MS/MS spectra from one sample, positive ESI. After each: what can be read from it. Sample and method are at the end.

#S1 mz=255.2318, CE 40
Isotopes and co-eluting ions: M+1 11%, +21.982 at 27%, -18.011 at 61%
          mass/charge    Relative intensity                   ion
               55.055                 0.698               C4H7+
               57.071                 0.825 C4H9+ loss of C12H22O2
               67.055                 0.250 C5H7+ loss of C11H24O2
               69.071                 0.938 C5H9+ loss of C11H22O2
               71.086                 0.542 C5H11+ loss of C11H20O2
               79.055                 0.178 C6H7+ loss of C10H24O2
               81.071                 0.518 C6H9+ loss of C10H22O2
               83.086                 0.789 C6H11+ loss of C10H20O2
               84.960                 0.698
               85.102                 0.265 C6H13+ loss of C10H18O2
               93.070                 0.484 C7H9+ loss of C9H22O2
               95.086                 0.600 C7H11+ loss of C9H20O2
               97.065                 0.318 C6H9O+ loss of C10H22O
               97.102                 0.572 C7H13+ loss of C9H18O2
              107.086                 0.458 C8H11+ loss of C8H20O2
              109.102                 0.412 C8H13+ loss of C8H18O2
              111.081                 0.258 C7H11O+ loss of C9H20O
              111.117                 0.184 C8H15+ loss of C8H16O2
              121.101                 0.301 C9H13+ loss of C7H18O2
              123.117                 0.164 C9H15+ loss of C7H16O2
              125.096                 0.286 C8H13O+ loss of C8H18O
              135.117                 0.541 C10H15+ loss of C6H16O2
              139.112                 0.247 C9H15O+ loss of C7H16O
              149.132                 0.318
              153.128                 0.232 C10H17O+ loss of C6H14O
              163.149                 0.292
              164.990                 0.167
              167.144                 0.179 C11H19O+ loss of C5H12O
              211.028                 0.482
              213.010                 0.196
              219.211                 0.845 C16H27+ loss of 2 H2O
              222.995                 0.175
              227.023                 1.000
              237.221                 0.706
              241.006                 0.324
              241.038                 0.710
Which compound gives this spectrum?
Composition C16H31O2+; not identified further. (p = 1.00). Elutes at 8.2 min.

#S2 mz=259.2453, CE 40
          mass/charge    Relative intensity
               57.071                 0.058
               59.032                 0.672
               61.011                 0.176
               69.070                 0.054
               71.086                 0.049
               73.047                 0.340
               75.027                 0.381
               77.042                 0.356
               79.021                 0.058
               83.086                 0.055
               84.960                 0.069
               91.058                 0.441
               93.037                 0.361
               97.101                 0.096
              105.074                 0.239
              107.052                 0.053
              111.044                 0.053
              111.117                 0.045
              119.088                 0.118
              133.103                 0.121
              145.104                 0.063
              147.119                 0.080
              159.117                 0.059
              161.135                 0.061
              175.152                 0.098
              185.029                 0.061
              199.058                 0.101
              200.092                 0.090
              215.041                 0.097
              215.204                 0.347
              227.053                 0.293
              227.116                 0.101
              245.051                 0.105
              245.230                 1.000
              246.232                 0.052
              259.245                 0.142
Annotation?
Low-mass fragments fit 57.071 C4H9+. The spectrum may be mixed. Elutes at 8.2 min.

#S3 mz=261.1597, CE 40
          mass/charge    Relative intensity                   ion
               55.055                 0.010
               57.071                 0.011
               62.983                 0.011
               67.055                 0.026 C5H7+ loss of C10H14N2O2
               70.066                 0.013
               79.055                 0.026 C6H7+ loss of C9H14N2O2
               81.070                 0.026 C6H9+ loss of C9H12N2O2
               84.081                 0.012
               84.960                 0.016
               91.055                 0.017
               93.070                 0.052 C7H9+ loss of C8H12N2O2
               95.086                 0.024 C7H11+ loss of C8H10N2O2
               96.081                 0.014
               98.097                 0.482 C6H12N+ loss of C9H9NO2
               99.100                 0.012
              105.070                 0.010
              107.086                 0.034 C8H11+ loss of C7H10N2O2
              114.092                 0.055 C6H12NO+ loss of C9H9NO
              114.128                 0.013
              119.086                 0.016
              121.101                 0.029 C9H13+ loss of C6H8N2O2
              131.086                 0.016
              133.101                 0.012
              135.117                 0.024 C10H15+ loss of C5H6N2O2
              145.102                 0.013
              147.117                 0.016
              148.113                 0.010
              149.133                 0.016
              163.149                 0.012
              192.941                 0.015
              214.023                 0.069
              214.050                 0.053
              243.149                 0.011
              243.211                 0.031
              261.160                 1.000 C15H21N2O2+ (precursor)
Which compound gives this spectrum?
Ion C15H21N2O2+, likely [M+H]+ of C15H20N2O2; structure open. (p = 0.76) The spectrum may be mixed. Elutes at 8.2 min.

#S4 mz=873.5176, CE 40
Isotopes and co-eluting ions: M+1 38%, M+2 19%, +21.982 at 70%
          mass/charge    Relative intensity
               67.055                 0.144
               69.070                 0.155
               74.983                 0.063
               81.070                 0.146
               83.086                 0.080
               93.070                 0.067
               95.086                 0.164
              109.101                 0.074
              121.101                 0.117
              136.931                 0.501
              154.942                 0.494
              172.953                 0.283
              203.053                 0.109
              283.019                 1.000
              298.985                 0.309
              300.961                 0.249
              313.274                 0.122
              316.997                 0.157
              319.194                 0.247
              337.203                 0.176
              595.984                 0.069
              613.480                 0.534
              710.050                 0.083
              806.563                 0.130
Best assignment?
Low-mass fragments fit 121.101 C9H13+, 109.101 C8H13+, 95.086 C7H11+, 93.070 C7H9+, 83.086 C6H11+, 81.070 C6H9+, 69.070 C5H9+, 67.055 C5H7+. Elutes at 8.2 min.

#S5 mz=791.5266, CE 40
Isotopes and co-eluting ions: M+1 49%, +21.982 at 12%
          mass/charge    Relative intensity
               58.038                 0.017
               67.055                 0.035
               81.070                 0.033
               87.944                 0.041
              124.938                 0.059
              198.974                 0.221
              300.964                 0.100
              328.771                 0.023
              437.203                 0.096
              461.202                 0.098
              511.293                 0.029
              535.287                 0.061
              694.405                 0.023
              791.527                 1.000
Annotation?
Low-mass fragments fit 81.070 C6H9+, 67.055 C5H7+. Elutes at 8.2 min.

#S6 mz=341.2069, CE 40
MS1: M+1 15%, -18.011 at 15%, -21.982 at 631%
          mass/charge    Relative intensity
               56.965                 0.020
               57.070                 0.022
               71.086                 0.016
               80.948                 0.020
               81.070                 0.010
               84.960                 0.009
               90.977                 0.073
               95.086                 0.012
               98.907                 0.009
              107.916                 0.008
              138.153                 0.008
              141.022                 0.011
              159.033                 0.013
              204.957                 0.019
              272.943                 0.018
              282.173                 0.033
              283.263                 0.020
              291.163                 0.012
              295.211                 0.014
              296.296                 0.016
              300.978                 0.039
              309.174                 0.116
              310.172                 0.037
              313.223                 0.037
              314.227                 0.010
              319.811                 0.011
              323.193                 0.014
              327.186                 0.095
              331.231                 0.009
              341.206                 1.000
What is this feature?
Low-mass fragments fit 95.086 C7H11+, 81.070 C6H9+, 71.086 C5H11+, 57.070 C4H9+. Elutes at 8.2 min.

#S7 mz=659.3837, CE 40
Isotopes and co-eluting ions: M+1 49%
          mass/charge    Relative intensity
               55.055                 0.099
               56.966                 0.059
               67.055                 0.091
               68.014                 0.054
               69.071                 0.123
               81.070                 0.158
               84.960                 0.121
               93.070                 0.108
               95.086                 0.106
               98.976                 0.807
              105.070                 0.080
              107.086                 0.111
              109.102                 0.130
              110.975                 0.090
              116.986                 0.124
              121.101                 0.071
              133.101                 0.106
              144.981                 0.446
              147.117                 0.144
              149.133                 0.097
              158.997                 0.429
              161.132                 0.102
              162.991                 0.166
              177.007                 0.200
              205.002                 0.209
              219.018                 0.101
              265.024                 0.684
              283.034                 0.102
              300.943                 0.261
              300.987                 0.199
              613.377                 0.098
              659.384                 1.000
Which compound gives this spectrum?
Low-mass fragments fit 161.132 C12H17+, 149.133 C11H17+, 147.117 C11H15+, 133.101 C10H13+, 121.101 C9H13+, 109.102 C8H13+, 107.086 C8H11+, 105.070 C8H9+, 95.086 C7H11+, 93.070 C7H9+, 81.070 C6H9+, 69.071 C5H9+, 67.055 C5H7+, 55.055 C4H7+. Elutes at 8.2 min.

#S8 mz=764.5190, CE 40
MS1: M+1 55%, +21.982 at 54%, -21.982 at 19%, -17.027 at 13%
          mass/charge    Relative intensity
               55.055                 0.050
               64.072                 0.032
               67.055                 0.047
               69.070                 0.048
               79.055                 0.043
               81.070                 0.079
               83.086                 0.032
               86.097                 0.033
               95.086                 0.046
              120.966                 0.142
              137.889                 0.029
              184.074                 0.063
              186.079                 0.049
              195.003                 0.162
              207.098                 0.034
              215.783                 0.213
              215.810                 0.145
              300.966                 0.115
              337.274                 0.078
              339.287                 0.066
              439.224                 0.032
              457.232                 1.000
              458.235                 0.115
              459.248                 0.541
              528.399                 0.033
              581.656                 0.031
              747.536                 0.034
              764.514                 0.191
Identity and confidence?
Low-mass fragments fit 81.070 C6H9+, 55.055 C4H7+. Elutes at 8.2 min.

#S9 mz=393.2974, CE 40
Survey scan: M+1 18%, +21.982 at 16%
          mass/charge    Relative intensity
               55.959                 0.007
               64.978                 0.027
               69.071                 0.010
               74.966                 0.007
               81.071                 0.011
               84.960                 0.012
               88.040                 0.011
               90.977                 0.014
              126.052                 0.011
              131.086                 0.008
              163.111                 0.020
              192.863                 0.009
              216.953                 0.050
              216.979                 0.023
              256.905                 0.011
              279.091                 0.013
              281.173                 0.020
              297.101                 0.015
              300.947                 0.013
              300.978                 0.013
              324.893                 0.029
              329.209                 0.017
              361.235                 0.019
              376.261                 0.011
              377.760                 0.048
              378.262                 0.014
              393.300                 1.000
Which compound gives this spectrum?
Low-mass fragments fit 131.086 C10H11+, 88.040 C3H6NO2+, 81.071 C6H9+, 69.071 C5H9+. Elutes at 8.2 min.

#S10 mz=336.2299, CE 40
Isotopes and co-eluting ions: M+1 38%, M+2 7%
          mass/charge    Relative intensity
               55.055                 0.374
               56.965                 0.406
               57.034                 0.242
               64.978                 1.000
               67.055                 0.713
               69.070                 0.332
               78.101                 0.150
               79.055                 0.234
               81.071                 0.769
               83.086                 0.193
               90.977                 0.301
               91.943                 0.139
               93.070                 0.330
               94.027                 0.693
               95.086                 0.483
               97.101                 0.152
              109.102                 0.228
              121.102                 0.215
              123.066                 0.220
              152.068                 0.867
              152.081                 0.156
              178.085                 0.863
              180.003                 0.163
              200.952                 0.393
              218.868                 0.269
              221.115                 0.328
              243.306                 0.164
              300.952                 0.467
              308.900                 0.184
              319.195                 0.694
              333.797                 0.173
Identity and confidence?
Low-mass fragments fit 121.102 C9H13+, 109.102 C8H13+, 97.101 C7H13+, 95.086 C7H11+, 93.070 C7H9+, 83.086 C6H11+, 81.071 C6H9+, 79.055 C6H7+, 69.070 C5H9+, 67.055 C5H7+, 57.034 C3H5O+, 55.055 C4H7+. Elutes at 8.2 min.

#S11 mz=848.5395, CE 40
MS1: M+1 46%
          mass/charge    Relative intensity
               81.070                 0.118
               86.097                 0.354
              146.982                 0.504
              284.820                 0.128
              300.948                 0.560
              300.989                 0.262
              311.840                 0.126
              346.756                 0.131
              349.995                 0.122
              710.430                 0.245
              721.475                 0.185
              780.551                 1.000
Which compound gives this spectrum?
Low-mass fragments fit 86.097 C5H12N+, 81.070 C6H9+. Elutes at 8.2 min.

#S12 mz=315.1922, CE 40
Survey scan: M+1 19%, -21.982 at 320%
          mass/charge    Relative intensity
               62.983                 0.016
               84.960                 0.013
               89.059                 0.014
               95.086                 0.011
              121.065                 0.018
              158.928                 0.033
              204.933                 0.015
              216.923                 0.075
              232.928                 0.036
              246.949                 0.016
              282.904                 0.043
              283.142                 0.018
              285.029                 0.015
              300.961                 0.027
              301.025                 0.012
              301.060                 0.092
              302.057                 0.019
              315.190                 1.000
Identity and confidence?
Low-mass fragments fit 95.086 C7H11+, 89.059 C4H9O2+. Elutes at 8.2 min.

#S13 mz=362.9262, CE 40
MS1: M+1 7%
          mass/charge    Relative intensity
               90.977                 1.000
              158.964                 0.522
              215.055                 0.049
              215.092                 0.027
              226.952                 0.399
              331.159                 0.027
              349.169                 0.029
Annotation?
Reads as inorganic or metal-containing ion. (p = 0.80). Elutes at 8.2 min.

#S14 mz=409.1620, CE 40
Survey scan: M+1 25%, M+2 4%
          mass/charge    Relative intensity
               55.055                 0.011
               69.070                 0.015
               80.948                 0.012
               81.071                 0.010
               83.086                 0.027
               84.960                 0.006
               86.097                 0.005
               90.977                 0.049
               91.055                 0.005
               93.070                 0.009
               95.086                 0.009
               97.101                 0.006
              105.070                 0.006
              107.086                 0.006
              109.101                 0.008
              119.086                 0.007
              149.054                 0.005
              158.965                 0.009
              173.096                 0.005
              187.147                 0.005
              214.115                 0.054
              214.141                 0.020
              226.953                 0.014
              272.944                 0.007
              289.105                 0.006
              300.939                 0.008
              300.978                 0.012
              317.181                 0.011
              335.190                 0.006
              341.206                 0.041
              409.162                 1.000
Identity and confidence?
Low-mass fragments fit 119.086 C9H11+, 109.101 C8H13+, 107.086 C8H11+, 105.070 C8H9+, 97.101 C7H13+, 95.086 C7H11+, 93.070 C7H9+, 91.055 C7H7+, 86.097 C5H12N+, 83.086 C6H11+, 81.071 C6H9+, 69.070 C5H9+, 55.055 C4H7+. Elutes at 8.2 min.

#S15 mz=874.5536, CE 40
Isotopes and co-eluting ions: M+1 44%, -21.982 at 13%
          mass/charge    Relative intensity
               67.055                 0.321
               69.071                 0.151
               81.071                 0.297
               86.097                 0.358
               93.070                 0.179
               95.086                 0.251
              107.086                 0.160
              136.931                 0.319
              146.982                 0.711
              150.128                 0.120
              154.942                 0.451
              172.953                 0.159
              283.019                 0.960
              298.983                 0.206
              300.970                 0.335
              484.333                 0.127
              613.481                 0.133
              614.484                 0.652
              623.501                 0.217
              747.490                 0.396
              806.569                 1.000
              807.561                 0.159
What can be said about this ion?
Low-mass fragments fit 150.128 C10H16N+, 107.086 C8H11+, 95.086 C7H11+, 93.070 C7H9+, 86.097 C5H12N+, 81.071 C6H9+, 69.071 C5H9+, 67.055 C5H7+. Elutes at 8.2 min.

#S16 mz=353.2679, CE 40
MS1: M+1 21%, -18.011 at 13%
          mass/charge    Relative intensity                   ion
               55.055                 0.081               C4H7+
               56.965                 0.112
               67.055                 0.465               C5H7+
               69.070                 0.136               C5H9+
               72.081                 0.299
               79.055                 0.239               C6H7+
               80.948                 0.165
               81.070                 0.596               C6H9+
               83.086                 0.096              C6H11+
               90.977                 0.207
               93.070                 0.293               C7H9+
               95.086                 0.521              C7H11+
              105.070                 0.099               C8H9+
              107.086                 0.248              C8H11+
              109.101                 0.272              C8H13+
              121.101                 0.223              C9H13+
              123.117                 0.134              C9H15+
              131.085                 0.144
              135.117                 0.227             C10H15+
              145.101                 0.097             C11H13+
              147.117                 0.086             C11H15+
              149.132                 0.167             C11H17+
              159.116                 0.132 C12H15+ loss of C9H22O4
              161.134                 0.079 C12H17+ loss of C9H20O4
              163.148                 0.107 C12H19+ loss of C9H18O4
              173.132                 0.182 C13H17+ loss of C8H20O4
              187.148                 0.080 C14H19+ loss of C7H18O4
              215.173                 0.091
              215.210                 0.131
              243.211                 0.201 C18H27+ loss of C3H10O4
              261.221                 0.927 C18H29O+ loss of C3H8O3
              262.224                 0.092
              321.209                 0.312
              336.327                 0.173
              339.220                 0.425
              353.271                 1.000 C21H37O4+ (precursor)
What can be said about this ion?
A weak lead: MG 18:3, C21H36O4, [M+H]+. (p = 0.56). Elutes at 8.2 min.

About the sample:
Organism: Triticum aestivum
MS platform: Thermo Q Exactive HF-X Orbitrap
Method: positive polarity, C18
Strain: Zhengmai 7698
Material: grain
Extract: 80% methanol
This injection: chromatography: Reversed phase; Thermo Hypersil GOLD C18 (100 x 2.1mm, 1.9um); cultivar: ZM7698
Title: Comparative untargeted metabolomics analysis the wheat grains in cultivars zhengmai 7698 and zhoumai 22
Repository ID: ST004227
